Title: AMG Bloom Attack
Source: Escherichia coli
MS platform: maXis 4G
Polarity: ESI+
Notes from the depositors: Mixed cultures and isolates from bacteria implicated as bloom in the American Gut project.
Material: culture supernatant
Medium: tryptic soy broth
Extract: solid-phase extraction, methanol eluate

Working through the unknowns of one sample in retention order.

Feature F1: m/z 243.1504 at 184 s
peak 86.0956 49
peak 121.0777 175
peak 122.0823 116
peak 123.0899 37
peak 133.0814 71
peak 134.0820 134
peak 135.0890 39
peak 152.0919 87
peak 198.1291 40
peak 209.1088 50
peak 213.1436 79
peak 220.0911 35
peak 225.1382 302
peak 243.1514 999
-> Likely formula C15H18N2O ([M+H]+, ion C15H19N2O+). A better scan would help confirm this.
Peak formulas, by exact mass: 86.0956 C5H12N+ (loss of C10H7NO); 123.0899 C7H11N2+ (loss of C8H8O); 198.1291 C14H16N+ (loss of CH3NO); 209.1088 C14H13N2+ (loss of CH6O); 225.1382 C15H17N2+ (loss of H2O); 243.1514 C15H19N2O+ precursor

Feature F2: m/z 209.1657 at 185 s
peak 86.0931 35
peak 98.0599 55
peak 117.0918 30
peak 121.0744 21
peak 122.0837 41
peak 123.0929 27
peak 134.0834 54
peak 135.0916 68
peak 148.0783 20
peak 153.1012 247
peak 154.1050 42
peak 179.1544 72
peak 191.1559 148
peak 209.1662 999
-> Likely formula C12H20N2O ([M+H]+, ion C12H21N2O+). A better scan would help confirm this.
Peak formulas, by exact mass: 98.0599 C5H8NO+ (loss of C7H13N); 121.0744 C7H9N2+ (loss of C5H12O); 123.0929 C7H11N2+ (loss of C5H10O); 135.0916 C8H11N2+ (loss of C4H10O); 153.1012 C8H13N2O+ (loss of C4H8); 179.1544 C11H19N2+ (loss of CH2O); 191.1559 C12H19N2+ (loss of H2O); 209.1662 C12H21N2O+ precursor
Candidates for C12H20N2O [M+H]+, with the chance of each: [4-[butyl(methyl)amino]-6-methyl-3-pyridinyl]methanol, CCCCN(C)c1cc(C)ncc1CO: 9%; Cc1cc(N(C)CC(C)C)c(CO)cn1: 9%; something else: 82%

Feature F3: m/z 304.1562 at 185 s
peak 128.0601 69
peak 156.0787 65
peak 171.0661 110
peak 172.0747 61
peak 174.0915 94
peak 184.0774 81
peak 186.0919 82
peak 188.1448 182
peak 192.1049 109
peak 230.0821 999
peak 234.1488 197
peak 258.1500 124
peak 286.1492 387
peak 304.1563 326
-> Likely formula C17H21NO4 ([M+H]+, ion C17H22NO4+).
Peak formulas, by exact mass: 171.0661 C8H11O4+ (loss of C9H11N); 172.0747 C11H10NO+ (loss of C6H12O3); 174.0915 C11H12NO+ (loss of C6H10O3); 186.0919 C12H12NO+ (loss of C5H10O3); 188.1448 C13H18N+ (loss of C4H4O4); 230.0821 C13H12NO3+ (loss of C4H10O); 234.1488 C14H20NO2+ (loss of C3H2O2); 258.1500 C16H20NO2+ (loss of CH2O2); 304.1563 C17H22NO4+ precursor

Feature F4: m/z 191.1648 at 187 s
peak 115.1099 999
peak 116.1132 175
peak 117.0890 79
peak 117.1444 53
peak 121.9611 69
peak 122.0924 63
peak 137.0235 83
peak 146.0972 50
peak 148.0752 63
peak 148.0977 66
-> Likely formula C10H22O3 ([M+H]+, ion C10H23O3+). Class: Organooxygen compounds. A better scan would help confirm this.
Peak formulas, by exact mass: 115.1099 C7H15O+ (loss of C3H8O2)
Candidates for C10H22O3 [M+H]+, with the chance of each: 1-(1-butoxypropan-2-yloxy)propan-2-ol, CCCCOCC(C)OCC(C)O: 13%; something else: 87%

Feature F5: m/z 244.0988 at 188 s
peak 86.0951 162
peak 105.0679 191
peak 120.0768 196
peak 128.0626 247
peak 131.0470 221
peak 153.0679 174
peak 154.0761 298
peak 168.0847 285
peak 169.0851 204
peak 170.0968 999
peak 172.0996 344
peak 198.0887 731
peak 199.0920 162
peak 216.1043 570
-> Best ion formula, uncertain: C14H14NO3+. A better scan would help confirm this.

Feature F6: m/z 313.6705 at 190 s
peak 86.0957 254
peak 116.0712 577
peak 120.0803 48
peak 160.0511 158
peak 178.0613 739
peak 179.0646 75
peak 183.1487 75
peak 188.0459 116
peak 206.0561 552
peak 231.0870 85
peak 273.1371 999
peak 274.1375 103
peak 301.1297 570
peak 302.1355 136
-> Low-mass fragments fit 86.0957 C5H12N+.

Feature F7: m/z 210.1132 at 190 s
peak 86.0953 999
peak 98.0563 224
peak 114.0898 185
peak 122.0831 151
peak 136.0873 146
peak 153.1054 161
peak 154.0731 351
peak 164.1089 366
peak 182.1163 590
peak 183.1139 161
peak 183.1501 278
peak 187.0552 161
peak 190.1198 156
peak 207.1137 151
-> Composition C11H16NO3+; not identified further.

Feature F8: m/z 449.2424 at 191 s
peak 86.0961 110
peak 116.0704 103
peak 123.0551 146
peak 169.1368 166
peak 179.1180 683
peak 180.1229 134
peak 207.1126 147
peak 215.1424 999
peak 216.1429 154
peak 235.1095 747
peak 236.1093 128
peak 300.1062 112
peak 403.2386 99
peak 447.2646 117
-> Likely formula C22H32N4O6 ([M+H]+, ion C22H33N4O6+).
Peak formulas, by exact mass: 86.0961 C5H12N+; 116.0704 C5H10NO2+; 123.0551 C6H7N2O+; 179.1180 C10H15N2O+; 207.1126 C11H15N2O2+; 215.1424 C15H19O+

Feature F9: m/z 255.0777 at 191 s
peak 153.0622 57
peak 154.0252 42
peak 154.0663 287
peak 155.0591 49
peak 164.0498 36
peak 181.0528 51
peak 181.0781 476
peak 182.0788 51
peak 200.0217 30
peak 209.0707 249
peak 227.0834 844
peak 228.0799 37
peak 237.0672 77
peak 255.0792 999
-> Neutral losses: CO to 227.0834, CH2O2 to 209.0707, C2H2O3 to 181.0781.

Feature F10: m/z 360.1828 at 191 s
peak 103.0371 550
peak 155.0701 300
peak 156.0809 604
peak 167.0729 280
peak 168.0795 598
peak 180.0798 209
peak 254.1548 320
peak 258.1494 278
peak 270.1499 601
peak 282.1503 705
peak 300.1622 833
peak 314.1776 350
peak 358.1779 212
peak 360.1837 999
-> Likely formula C20H25NO5 ([M+H]+, ion C20H26NO5+).
Peak formulas, by exact mass: 103.0371 C4H7O3+; 155.0701 C8H11O3+; 156.0809 C11H10N+; 168.0795 C12H10N+ (loss of C8H16O5); 180.0798 C13H10N+ (loss of C7H16O5); 254.1548 C17H20NO+ (loss of C3H6O4); 258.1494 C16H20NO2+ (loss of C4H6O3); 270.1499 C17H20NO2+ (loss of C3H6O3); 282.1503 C18H20NO2+ (loss of C2H6O3); 314.1776 C19H24NO3+ (loss of CH2O2)

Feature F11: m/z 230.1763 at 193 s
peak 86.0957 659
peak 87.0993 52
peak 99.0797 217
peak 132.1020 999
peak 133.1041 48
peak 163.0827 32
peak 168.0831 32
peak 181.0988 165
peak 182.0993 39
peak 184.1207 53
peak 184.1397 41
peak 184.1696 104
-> Likely formula C12H23NO3 ([M+H]+, ion C12H24NO3+). Class: Carboxylic acids and derivatives. A better scan would help confirm this.
Peak formulas, by exact mass: 86.0957 C5H12N+ (loss of C7H12O3); 99.0797 C6H11O+ (loss of C6H13NO2); 132.1020 C6H14NO2+ (loss of C6H10O); 184.1696 C11H22NO+ (loss of CH2O2)

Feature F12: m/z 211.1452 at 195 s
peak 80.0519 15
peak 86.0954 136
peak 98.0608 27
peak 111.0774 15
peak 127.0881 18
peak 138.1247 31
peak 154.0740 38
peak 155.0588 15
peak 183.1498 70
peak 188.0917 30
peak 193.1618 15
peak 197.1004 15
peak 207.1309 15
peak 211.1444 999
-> Best ion formula, uncertain: C11H19N2O2+. Class: Carboxylic acids and derivatives.
Peak formulas, by exact mass: 86.0954 C5H12N+ (loss of C6H7NO2); 98.0608 C5H8NO+ (loss of C6H11NO); 183.1498 C10H19N2O+ (loss of CO); 211.1444 C11H19N2O2+ precursor
Candidates for C11H18N2O2 [M+H]+, with the chance of each: Cyclo(proline-leucine), CC(C)CC1NC(=O)C2CCCN2C1=O: 10%; CCCCC1NC(=O)C2CCCN2C1=O: 3%; something else: 87%

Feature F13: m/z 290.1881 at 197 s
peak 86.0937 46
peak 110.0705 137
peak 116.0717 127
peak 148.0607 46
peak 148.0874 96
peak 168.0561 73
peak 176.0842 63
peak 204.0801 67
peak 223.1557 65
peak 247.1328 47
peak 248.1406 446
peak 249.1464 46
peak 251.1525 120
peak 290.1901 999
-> Neutral losses: C3H6 to 248.1406. Low-mass fragments fit 116.0717 C5H10NO2+.

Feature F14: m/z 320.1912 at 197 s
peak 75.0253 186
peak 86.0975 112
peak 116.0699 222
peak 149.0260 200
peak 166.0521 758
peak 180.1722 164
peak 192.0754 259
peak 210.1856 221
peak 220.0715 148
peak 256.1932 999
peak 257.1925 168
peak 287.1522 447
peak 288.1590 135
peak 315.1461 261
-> Likely formula C15H29NO4S ([M+H]+, ion C15H30NO4S+).

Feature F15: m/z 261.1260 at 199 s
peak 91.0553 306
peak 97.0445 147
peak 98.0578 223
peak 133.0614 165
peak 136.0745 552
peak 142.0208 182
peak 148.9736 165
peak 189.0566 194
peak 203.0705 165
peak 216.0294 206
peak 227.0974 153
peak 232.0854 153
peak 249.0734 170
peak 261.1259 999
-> Best ion formula, uncertain: C14H17N2O3+. A better scan would help confirm this.

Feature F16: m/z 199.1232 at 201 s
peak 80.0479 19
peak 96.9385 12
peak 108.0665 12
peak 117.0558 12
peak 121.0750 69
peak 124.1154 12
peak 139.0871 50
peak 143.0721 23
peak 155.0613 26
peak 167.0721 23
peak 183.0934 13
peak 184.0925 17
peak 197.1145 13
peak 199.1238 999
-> Composition C13H15N2+; not identified further. A better scan would help confirm this.

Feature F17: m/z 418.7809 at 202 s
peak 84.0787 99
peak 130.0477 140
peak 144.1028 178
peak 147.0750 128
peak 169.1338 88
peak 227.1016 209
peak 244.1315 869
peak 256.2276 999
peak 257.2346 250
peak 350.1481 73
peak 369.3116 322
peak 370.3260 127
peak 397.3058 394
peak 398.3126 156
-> Low-mass fragments fit 147.0750 C5H11N2O3+.

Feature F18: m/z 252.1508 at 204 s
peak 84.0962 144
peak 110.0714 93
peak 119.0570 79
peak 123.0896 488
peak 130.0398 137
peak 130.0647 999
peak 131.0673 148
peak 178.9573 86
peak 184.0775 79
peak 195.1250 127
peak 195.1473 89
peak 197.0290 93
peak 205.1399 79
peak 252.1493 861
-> Likely formula C16H17N3 ([M+H]+, ion C16H18N3+). Class: Indoles and derivatives. A better scan would help confirm this.
Peak formulas, by exact mass: 110.0714 C5H8N3+ (loss of C11H10); 130.0398 C7H4N3+ (loss of C9H14); 130.0647 C9H8N+ (loss of C7H10N2); 252.1493 C16H18N3+ precursor

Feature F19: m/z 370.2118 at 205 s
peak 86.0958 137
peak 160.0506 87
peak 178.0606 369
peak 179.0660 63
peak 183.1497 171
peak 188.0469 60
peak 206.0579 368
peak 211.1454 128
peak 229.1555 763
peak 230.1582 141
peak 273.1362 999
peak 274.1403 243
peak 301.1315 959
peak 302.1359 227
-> Best ion formula, uncertain: C21H28N3O3+. This ion alone may not settle the call.
Peak formulas, by exact mass: 86.0958 C5H12N+; 160.0506 C8H6N3O+; 178.0606 C8H8N3O2+ (loss of C13H20O); 183.1497 C10H19N2O+ (loss of C11H9NO2); 211.1454 C11H19N2O2+ (loss of C10H9NO); 229.1555 C11H21N2O3+ (loss of C10H7N); 273.1362 C19H17N2+ (loss of C2H11NO3)

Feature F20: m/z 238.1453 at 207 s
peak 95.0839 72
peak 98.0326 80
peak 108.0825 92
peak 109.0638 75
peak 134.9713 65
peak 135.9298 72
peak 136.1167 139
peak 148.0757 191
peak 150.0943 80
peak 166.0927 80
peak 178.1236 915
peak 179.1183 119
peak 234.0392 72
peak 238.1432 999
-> Likely formula C13H19NO3 ([M+H]+, ion C13H20NO3+). A better scan would help confirm this.
Peak formulas, by exact mass: 95.0839 C7H11+ (loss of C6H9NO3); 109.0638 C7H9O+ (loss of C6H11NO2); 148.0757 C9H10NO+ (loss of C4H10O2); 178.1236 C11H16NO+ (loss of C2H4O2); 238.1432 C13H20NO3+ precursor

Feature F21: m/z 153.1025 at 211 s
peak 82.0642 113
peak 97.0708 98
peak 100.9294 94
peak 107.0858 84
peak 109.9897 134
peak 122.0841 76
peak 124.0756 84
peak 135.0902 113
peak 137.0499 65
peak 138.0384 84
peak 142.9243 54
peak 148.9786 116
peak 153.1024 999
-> Best ion formula, uncertain: C8H13N2O+. A better scan would help confirm this.

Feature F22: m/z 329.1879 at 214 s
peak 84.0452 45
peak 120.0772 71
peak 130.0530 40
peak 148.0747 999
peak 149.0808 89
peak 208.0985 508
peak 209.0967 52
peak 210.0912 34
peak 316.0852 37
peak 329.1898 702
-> Ranked ion formulas (unconfirmed): C19H25N2O3+, score 0.18.

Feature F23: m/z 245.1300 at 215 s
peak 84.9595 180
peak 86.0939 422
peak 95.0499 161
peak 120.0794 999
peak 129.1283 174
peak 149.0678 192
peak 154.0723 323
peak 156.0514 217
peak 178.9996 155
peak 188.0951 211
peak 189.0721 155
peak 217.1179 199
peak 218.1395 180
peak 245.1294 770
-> Tentatively cyclo(L-Phe-D-Pro), O=C1NC(Cc2ccccc2)C(=O)N2CCCC12 or a related isomer (C14H16N2O2, [M+H]+).

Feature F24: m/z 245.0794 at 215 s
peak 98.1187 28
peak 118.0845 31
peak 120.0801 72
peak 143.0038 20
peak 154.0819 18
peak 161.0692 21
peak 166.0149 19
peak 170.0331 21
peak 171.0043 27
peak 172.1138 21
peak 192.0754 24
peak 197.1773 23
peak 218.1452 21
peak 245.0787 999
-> Low-mass fragments fit 118.0845 C5H12NO2+.

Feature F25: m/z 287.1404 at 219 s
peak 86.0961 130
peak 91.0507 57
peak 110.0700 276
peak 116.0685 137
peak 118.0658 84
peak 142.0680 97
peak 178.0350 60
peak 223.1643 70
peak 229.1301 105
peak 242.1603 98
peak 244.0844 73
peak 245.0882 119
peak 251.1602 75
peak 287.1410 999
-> Best ion formula, uncertain: C16H19N2O3+. A better scan would help confirm this.

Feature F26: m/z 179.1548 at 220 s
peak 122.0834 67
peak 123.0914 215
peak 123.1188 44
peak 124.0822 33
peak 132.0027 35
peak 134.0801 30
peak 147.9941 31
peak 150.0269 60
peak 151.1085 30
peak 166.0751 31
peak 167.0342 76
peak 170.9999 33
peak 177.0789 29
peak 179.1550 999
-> Likely formula C11H18N2 ([M+H]+, ion C11H19N2+).

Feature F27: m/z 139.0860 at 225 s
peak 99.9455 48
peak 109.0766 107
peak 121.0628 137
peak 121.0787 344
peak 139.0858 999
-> Best ion formula, uncertain: C7H11N2O+. A better scan would help confirm this.

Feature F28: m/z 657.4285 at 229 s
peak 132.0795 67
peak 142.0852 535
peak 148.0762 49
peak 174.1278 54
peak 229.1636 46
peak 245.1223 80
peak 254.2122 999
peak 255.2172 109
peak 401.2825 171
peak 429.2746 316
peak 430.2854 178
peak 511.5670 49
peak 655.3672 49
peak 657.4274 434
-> Best ion formula, uncertain: C36H57N4O7+.
Peak formulas, by exact mass: 132.0795 C9H10N+; 142.0852 C7H12NO2+; 148.0762 C9H10NO+; 174.1278 C12H16N+; 229.1636 C10H21N4O2+; 245.1223 C9H17N4O4+; 254.2122 C15H28NO2+; 429.2746 C25H37N2O4+; 657.4274 C36H57N4O7+ precursor

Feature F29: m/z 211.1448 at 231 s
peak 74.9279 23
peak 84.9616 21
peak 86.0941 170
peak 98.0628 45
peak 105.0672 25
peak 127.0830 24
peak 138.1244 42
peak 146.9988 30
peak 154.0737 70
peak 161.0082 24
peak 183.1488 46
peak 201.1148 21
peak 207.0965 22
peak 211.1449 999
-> Best ion formula, uncertain: C11H19N2O2+.
